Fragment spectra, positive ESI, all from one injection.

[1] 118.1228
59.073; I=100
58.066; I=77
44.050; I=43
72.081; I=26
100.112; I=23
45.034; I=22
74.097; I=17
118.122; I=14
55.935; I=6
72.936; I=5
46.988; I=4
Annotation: Likely N,N-Diethylethanolamine, CCN(CC)CCO (C6H15NO, [M+H]+). Likely class: Organonitrogen compounds.
Ranked candidates for C6H15NO [M+H]+: N,N-Diethylethanolamine, CCN(CC)CCO: 80% | other: 20%

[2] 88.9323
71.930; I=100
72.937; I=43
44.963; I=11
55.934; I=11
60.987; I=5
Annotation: Likely inorganic or metal-containing ion.

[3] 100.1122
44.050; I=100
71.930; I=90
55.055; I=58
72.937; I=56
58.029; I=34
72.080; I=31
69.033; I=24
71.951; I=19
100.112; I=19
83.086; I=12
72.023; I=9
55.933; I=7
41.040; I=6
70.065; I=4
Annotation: Likely formula C6H13N ([M+H]+, ion C6H14N+).

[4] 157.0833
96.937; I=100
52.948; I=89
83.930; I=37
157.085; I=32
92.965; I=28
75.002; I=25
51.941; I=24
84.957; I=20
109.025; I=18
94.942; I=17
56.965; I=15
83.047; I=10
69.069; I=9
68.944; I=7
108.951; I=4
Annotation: Likely inorganic or metal-containing ion.

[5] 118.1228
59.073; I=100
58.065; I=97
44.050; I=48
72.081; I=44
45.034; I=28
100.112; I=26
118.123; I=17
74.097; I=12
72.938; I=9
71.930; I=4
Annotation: Likely N,N-Diethylethanolamine, CCN(CC)CCO (C6H15NO, [M+H]+).
Ranked candidates for C6H15NO [M+H]+: N,N-Diethylethanolamine, CCN(CC)CCO: 80% | other: 20%

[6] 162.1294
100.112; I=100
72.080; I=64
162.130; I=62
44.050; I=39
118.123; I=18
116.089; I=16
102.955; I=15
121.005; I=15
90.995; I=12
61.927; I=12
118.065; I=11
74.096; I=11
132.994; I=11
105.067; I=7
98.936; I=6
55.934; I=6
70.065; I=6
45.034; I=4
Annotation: Fragments with one fitting formula: 100.112 C6H14N+, 72.080 C4H10N+, 44.050 C2H6N+.

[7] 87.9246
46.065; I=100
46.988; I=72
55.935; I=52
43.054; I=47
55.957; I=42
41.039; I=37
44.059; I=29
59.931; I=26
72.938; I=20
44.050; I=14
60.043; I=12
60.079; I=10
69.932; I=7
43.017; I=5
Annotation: Unassigned.

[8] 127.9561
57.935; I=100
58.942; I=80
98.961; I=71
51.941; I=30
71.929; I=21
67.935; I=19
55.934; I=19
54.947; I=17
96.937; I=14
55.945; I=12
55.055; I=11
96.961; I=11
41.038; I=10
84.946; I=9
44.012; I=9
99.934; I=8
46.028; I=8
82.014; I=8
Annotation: Likely inorganic or metal-containing ion.

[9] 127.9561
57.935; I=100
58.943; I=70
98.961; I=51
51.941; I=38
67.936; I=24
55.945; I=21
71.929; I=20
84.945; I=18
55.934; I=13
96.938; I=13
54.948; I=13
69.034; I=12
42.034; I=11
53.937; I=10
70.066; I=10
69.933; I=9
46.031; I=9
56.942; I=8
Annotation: Likely inorganic or metal-containing ion.

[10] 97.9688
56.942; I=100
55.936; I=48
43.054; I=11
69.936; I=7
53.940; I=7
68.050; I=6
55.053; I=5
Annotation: Likely inorganic or metal-containing ion.

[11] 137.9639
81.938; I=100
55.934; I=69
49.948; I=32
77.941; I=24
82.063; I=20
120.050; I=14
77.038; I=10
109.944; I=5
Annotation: Likely inorganic or metal-containing ion.

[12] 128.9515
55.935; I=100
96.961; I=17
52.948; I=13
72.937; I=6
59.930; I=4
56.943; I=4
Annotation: Likely inorganic or metal-containing ion.

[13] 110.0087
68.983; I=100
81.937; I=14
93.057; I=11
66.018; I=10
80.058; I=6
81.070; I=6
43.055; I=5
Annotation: Likely inorganic or metal-containing ion.

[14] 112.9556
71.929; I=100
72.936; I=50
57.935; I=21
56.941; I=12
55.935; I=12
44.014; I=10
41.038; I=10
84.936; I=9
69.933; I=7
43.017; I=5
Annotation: Likely inorganic or metal-containing ion.

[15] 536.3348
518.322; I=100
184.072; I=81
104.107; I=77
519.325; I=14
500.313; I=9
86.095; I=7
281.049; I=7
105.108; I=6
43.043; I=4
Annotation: Likely formula C26H50NO8P ([M+H]+, ion C26H51NO8P+). Likely class: Glycerophospholipids.

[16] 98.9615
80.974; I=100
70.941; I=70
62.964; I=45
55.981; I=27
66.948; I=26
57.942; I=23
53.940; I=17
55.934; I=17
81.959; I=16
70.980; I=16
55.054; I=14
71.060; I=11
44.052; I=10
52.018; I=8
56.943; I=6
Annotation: Likely inorganic or metal-containing ion.

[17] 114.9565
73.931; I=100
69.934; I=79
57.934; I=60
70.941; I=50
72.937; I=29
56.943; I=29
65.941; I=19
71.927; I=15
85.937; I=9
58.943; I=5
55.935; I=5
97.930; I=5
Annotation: Likely inorganic or metal-containing ion.

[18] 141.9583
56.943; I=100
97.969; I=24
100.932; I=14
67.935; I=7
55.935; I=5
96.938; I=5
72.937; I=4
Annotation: Likely inorganic or metal-containing ion.

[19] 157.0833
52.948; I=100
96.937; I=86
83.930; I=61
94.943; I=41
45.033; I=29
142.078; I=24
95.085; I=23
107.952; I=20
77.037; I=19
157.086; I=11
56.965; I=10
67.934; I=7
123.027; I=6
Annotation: Likely inorganic or metal-containing ion.

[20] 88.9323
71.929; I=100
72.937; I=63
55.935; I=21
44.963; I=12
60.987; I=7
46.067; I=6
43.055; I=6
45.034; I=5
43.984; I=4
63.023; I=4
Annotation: Likely inorganic or metal-containing ion.

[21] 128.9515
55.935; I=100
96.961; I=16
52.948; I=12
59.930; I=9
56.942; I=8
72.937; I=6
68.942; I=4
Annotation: Likely inorganic or metal-containing ion.

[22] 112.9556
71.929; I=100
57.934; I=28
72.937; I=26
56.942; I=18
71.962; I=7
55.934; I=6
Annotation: Likely inorganic or metal-containing ion.

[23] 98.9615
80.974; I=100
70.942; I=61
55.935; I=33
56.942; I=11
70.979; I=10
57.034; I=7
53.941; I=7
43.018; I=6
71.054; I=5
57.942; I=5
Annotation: Likely inorganic or metal-containing ion.

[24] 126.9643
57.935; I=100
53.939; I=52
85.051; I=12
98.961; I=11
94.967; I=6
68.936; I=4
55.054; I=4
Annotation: Likely inorganic or metal-containing ion.

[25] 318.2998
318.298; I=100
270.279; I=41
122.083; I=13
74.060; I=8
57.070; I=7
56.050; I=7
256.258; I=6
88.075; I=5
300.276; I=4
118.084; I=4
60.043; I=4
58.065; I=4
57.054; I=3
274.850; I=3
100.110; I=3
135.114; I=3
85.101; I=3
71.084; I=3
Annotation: Tentative composition C18H40NO3+.

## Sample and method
Species: Homo sapiens
Acquired on: 6545 Q-TOF LC/MS
Project: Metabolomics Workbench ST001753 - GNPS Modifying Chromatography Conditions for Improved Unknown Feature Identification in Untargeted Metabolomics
